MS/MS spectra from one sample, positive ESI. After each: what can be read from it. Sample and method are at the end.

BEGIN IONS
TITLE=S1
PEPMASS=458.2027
151.076 100 C9H11O2+
247.132 16
152.078 12
287.126 9
159.029 7 C6H7O5+
141.018 7
149.096 6
85.028 5
279.158 5
285.110 5
175.076 5 C11H11O2+
283.193 5
283.133 4 C18H19O3+
265.101 4
203.107 4 C13H15O2+
249.155 4
248.134 4
260.101 4
217.088 3
END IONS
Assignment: Likely formula C21H28O10 ([M+NH4]+, ion C21H32NO10+). This scan alone may not settle the call. RT 3.8 min.
Chance of each structure for C21H28O10 [M+NH4]+: 0.16 gamma-CEHC glucuronide, Cc1c(OC2OC(C(=O)O)C(O)C(O)C2O)cc2c(c1C)OC(C)(CCC(=O)O)CC2; 0.84 none of these

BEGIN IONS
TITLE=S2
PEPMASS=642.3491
412.284 100 C23H40O6+•
337.253 42
413.288 28
430.295 25
319.243 17 C24H31+
338.257 16
158.082 12 C7H12NO3+
227.145 7 C16H19O+
544.327 7
213.163 6
414.291 6
431.299 6
355.265 5 C24H35O2+
304.192 5 C18H26NO3+
199.148 4 C15H19+
320.243 4 C16H34NO5+
209.133 4
159.119 4
76.041 3
448.308 3
241.163 3
237.166 3
END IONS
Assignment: [M+H]+ of C32H51NO12; a weak lead is CC(CCC(=O)NCC(=O)O)C1CCC2C3C(O)CC4CC(OC5OC(C(=O)O)C(O)C(O)C5O)CCC4(C)C3CC(O)C12C or something close to it. Likely class: Steroids and steroid derivatives. RT 3.8 min.
Chance of each structure for C32H51NO12 [M+H]+: 0.41 CC(CCC(=O)NCC(=O)O)C1CCC2C3C(O)CC4CC(OC5OC(C(=O)O)C(O)C(O)C5O)CCC4(C)C3CC(O)C12C; 0.04 CC(CCC(=O)NCC(=O)O)C1CCC2C3C(O)CC4CC(O)CCC4(C)C3CC(OC3OC(C(=O)O)C(O)C(O)C3O)C12C (in silico); 0.04 CC(CCC(=O)NCC(=O)O)C1CCC2C3CCC4CC(OC5OC(C(=O)O)C(O)C(O)C5O)CC(O)C4(C)C3CC(O)C12C; 0.51 none of these

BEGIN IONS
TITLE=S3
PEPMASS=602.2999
138.055 100 C7H8NO2+
204.087 50 C8H14NO5+
168.066 36 C8H10NO3+
186.075 31
126.056 24 C6H8NO2+
144.066 22 C6H10NO3+
283.244 13 C21H31+
133.101 10 C10H13+
331.227 7 C21H31O3+
145.102 5 C11H13+
205.091 5
139.055 5 C11H7+
541.205 4
313.214 4
187.082 3
127.057 3
284.247 3
98.062 3
149.135 3
END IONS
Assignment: Tentative composition C29H48NO10S+. RT 3.9 min.

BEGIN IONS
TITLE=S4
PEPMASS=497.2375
257.190 100 C18H25O+
285.186 58 C19H25O2+
303.195 40
239.180 35 C18H23+
199.148 28 C15H19+
227.143 20 C16H19O+
258.195 19
245.155 17 C16H21O2+
286.187 12
159.116 11
304.197 10
117.072 8
143.085 7 C11H11+
267.176 6 C19H23O+
197.131 6
228.149 6
240.186 6
275.198 5
141.020 5 C6H5O4+
229.198 4
200.155 4
229.122 4
END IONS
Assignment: Likely formula C25H36O10 ([M+H]+, ion C25H37O10+). RT 3.9 min.

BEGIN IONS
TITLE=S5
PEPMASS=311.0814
156.077 100 C6H10N3O2+
156.012 37 C6H6NO2S+
108.045 36 C6H6NO+
92.050 21 C6H6N+
311.081 14 C12H15N4O4S+ (precursor)
245.104 10 C12H13N4O2+
154.061 10 C6H8N3O2+
173.059 8
218.023 8
155.069 6
157.080 6
141.053 4
230.081 4
127.051 4
157.014 3
END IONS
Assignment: Likely Sulfadimethoxine, COc1cc(NS(=O)(=O)c2ccc(N)cc2)nc(OC)n1 (C12H14N4O4S, [M+H]+). Likely class: Benzene and substituted derivatives. RT 3.9 min.
Chance of each structure for C12H14N4O4S [M+H]+: 0.79 Sulfadimethoxine, COc1cc(NS(=O)(=O)c2ccc(N)cc2)nc(OC)n1; 0.09 sulphamoprine, COc1cc(OC)nc(NS(=O)(=O)c2ccc(N)cc2)n1; 0.05 Sulfadoxine, COc1ncnc(NS(=O)(=O)c2ccc(N)cc2)c1OC; 0.07 none of these

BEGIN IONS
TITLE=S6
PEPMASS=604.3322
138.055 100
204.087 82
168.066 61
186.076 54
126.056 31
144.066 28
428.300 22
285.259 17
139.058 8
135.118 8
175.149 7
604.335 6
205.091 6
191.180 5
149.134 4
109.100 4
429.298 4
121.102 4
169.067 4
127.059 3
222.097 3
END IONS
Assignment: Precursor loses C6H8O6 to 428.300. Low-mass fragments fit 168.066 C8H10NO3+, 144.066 C6H10NO3+, 138.055 C7H8NO2+, 135.118 C10H15+, 126.056 C6H8NO2+. RT 3.9 min.

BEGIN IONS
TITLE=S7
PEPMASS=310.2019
85.029 100 C4H5O2+
144.102 12 C7H14NO2+
147.081 11 C10H11O+
310.201 10 C17H28NO4+ (precursor)
157.050 10 C7H9O4+
81.071 9 C6H9+
105.070 6 C8H9+
93.070 5 C7H9+
86.032 5
131.085 5 C10H11+
79.055 5 C6H7+
149.097 5 C10H13O+
165.092 4 C10H13O2+
121.102 4 C9H13+
249.113 3
END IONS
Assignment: Tentatively the lipid CAR 10:3 (C17H27NO4, [M+H]+). RT 4.0 min.

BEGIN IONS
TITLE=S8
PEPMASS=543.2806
331.227 100 C21H31O3+
271.206 80 C19H27O+
313.216 34
253.195 34
141.018 29 C6H5O4+
347.222 29
332.230 24
283.207 20 C20H27O+
329.214 19 C21H29O3+
272.213 16
295.205 15
314.221 14
159.029 11 C6H7O5+
161.097 10 C11H13O+
254.197 9
349.240 7 C21H33O4+
175.111 7
177.128 7 C12H17O+
269.190 7
311.199 6
185.097 6 C13H13O+
149.135 6
END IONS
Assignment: [M+H]+ of C27H42O11; a weak lead is Cortolone-3-glucuronide, CC12CC(OC3OC(C(=O)O)C(O)C(O)C3O)CCC1CCC1C2C(=O)CC2(C)C1CCC2(O)C(O)CO or something close to it. RT 4.0 min.
Chance of each structure for C27H42O11 [M+H]+: 0.23 CC12CCC(OC3OC(C(=O)O)C(O)C(O)C3O)CC1CCC1C2C(=O)CC2(C)C1CCC2(O)C(O)CO; 0.13 Cortolone-3-glucuronide, CC12CC(OC3OC(C(=O)O)C(O)C(O)C3O)CCC1CCC1C2C(=O)CC2(C)C1CCC2(O)C(O)CO; 0.05 CC12CCC(O)CC1CCC1C2C(O)CC2(C)C1CCC2(O)C(=O)COC1OC(C(=O)O)C(O)C(O)C1O; 0.59 none of these

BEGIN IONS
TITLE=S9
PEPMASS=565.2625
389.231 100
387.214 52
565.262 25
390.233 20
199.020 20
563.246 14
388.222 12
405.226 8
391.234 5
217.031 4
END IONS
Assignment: Likely formula C27H42O11 ([M+Na]+, ion C27H42NaO11+). RT 4.0 min.

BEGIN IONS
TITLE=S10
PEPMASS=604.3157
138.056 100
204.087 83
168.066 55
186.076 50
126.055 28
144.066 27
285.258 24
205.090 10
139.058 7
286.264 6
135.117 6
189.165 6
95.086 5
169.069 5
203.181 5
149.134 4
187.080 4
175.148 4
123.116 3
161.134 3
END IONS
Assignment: Low-mass fragments fit 168.066 C8H10NO3+, 144.066 C6H10NO3+, 138.056 C7H8NO2+, 135.117 C10H15+, 126.055 C6H8NO2+. Ranked ion formulas (unconfirmed): C29H50NO10S+, score 0.38. RT 4.1 min.

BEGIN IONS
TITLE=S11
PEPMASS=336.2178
85.029 100 C4H5O2+
147.117 37 C11H15+
105.071 20 C8H9+
336.218 20 C19H30NO4+ (precursor)
133.102 15 C10H13+
144.102 13 C7H14NO2+
91.054 11 C7H7+
277.143 11
157.048 8
175.113 8 C12H15O+
148.119 8
81.071 8
133.065 7 C9H9O+
109.064 7
119.086 6 C9H11+
95.087 5
129.074 5
131.086 4 C10H11+
107.087 4
127.077 4
145.100 4
195.064 3
END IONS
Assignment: Tentatively the lipid CAR 12:4 (C19H29NO4, [M+H]+). RT 4.3 min.

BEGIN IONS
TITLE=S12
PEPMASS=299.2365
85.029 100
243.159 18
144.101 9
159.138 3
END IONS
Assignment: Composition C21H31O+; not identified further. This scan alone may not settle the call. Some main peaks are unassigned, so the spectrum may be mixed. RT 4.3 min.

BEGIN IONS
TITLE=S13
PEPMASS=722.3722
546.341 100 C29H49NNaO7+
547.343 40
722.370 31 C35H57NNaO13+ (precursor)
548.353 7
528.328 5
END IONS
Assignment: Likely formula C35H57NO13 ([M+Na]+, ion C35H57NNaO13+). Another ion of the same compound would help confirm this. RT 4.4 min.

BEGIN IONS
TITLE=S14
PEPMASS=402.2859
402.286 100 C21H40NO6+ (precursor)
163.149 37 C12H19+
137.133 34 C10H17+
155.144 29 C10H19O+
95.086 28 C7H11+
81.071 17 C6H9+
85.029 13 C4H5O2+
181.159 13 C12H21O+
121.102 12 C9H13+
325.202 11 C18H29O5+
144.103 11 C7H14NO2+
93.071 10 C7H9+
199.171 10
107.086 7 C8H11+
79.056 6
83.086 6 C6H11+
145.053 5 C9H7NO+•
241.182 5
223.170 5 C14H23O2+
164.151 3
224.169 3
141.129 3
END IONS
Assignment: Likely formula C21H39NO6 ([M+H]+, ion C21H40NO6+). RT 4.6 min.

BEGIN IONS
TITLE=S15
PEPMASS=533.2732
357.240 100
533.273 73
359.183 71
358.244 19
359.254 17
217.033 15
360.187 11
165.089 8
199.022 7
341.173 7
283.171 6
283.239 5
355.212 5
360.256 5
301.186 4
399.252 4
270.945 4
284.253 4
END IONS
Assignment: Likely formula C27H42O9 ([M+Na]+, ion C27H42NaO9+). RT 4.6 min.

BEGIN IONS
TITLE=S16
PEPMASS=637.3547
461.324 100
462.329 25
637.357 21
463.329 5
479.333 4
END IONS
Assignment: Tentative composition C32H54NaO11+. Another ion of the same compound would help confirm this. RT 4.7 min.

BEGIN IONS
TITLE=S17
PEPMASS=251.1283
209.118 100 C12H17O3+
153.055 38 C8H9O3+
135.045 34 C8H7O2+
139.040 29 C7H7O3+
210.117 10
121.031 8
211.066 5
136.054 5
END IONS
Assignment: Likely formula C14H18O4 ([M+H]+, ion C14H19O4+). RT 4.8 min.

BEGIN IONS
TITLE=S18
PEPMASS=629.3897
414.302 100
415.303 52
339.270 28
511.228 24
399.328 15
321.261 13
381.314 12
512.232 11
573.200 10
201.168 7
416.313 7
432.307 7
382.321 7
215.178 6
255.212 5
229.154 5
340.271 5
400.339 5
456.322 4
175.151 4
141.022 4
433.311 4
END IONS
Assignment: Composition C33H57O11+; not identified further. This scan alone may not settle the call. RT 4.8 min.

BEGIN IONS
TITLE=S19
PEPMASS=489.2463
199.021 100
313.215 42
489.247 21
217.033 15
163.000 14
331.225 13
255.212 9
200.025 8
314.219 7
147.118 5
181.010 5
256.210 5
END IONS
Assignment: Composition C25H38NaO8+; not identified further. This scan alone may not settle the call. RT 4.8 min.

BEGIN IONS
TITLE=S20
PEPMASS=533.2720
357.241 100 C21H34NaO3+
358.242 26
533.269 19 C27H42NaO9+ (precursor)
199.022 12 C6H8NaO6+
359.249 6
375.249 4
399.251 3
END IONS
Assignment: Likely formula C27H42O9 ([M+Na]+, ion C27H42NaO9+). Likely class: Steroids and steroid derivatives. RT 5.0 min.
Chance of each structure for C27H42O9 [M+Na]+: 0.08 17alpha-hydroxypregnanolone glucuronide, CC(=O)C1(O)CCC2C3CCC4CC(OC5OC(C(=O)O)C(O)C(O)C5O)CCC4(C)C3CCC21C; 0.06 CC12CCC(O)CC1CCC1C2CCC2(C)C(C(=O)COC3OC(C(=O)O)C(O)C(O)C3O)CCC12; 0.86 none of these

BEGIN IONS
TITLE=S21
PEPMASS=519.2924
199.022 100 C6H8NaO6+
519.292 58 C27H44NaO8+ (precursor)
217.033 29 C6H10NaO7+
285.258 15 C21H33+
163.000 15 C6H4NaO4+
200.025 8
149.133 7 C11H17+
175.148 7
517.245 7
181.011 6 C6H6NaO5+
189.164 5 C14H21+
163.149 4 C12H19+
157.012 4 C4H6NaO5+
135.117 4 C10H15+
121.103 4
232.995 3
203.180 3
286.261 3
END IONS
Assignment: Likely Pregnanediol glucuronide, CC(O)C1CCC2C3CCC4CC(OC5OC(C(=O)O)C(O)C(O)C5O)CCC4(C)C3CCC12C or a close isomer (C27H44O8, [M+Na]+). Likely class: Steroids and steroid derivatives. RT 5.1 min.
Chance of each structure for C27H44O8 [M+Na]+: 0.72 Pregnanediol glucuronide, CC(O)C1CCC2C3CCC4CC(OC5OC(C(=O)O)C(O)C(O)C5O)CCC4(C)C3CCC12C; 0.28 none of these

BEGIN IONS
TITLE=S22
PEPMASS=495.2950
283.244 100 C21H31+
301.250 65
257.224 25
302.257 24
284.243 19
135.118 14 C10H15+
227.181 13 C17H23+
201.165 11 C15H21+
109.101 11 C8H13+
149.136 11
161.133 10 C12H17+
163.149 9 C12H19+
95.086 7 C7H11+
173.136 7
147.119 6
141.018 6 C6H5O4+
189.158 6
258.230 5
107.087 5
213.165 5 C16H21+
285.250 5
191.144 4 C13H19O+
END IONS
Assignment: Tentative composition C27H43O8+. Another ion of the same compound would help confirm this. RT 5.3 min.

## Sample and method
Organism or sample type: Homo sapiens
Acquired on: maXis
Study design: Pregnant participants took a probiotic supplement intended to promote a vaginal microbiome associated with lower risk of spontaneous preterm birth. Vaginal swabs, rectal swabs and urine were collected before and after supplementation and profiled by untargeted LC-MS/MS.
Treatment: after probiotic supplement
Clinical group: pregnant
Material: urine
Method: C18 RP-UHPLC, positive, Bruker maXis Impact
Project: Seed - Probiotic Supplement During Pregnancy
